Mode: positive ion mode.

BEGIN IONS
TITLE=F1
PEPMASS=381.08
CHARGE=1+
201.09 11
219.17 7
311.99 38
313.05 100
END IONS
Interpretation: Likely inorganic or metal-containing ion. This scan alone may not settle the call. Eluted at 6.7 min. CE 35.

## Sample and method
Source given for the study: Brassica oleracea var. capitata
Acquired on: LTQ-FT (Thermo Fisher Scientific)
Run details: organism: Brassica oleracea var. capitata; cultivar: Satsukiou; tissue: leaf
Title: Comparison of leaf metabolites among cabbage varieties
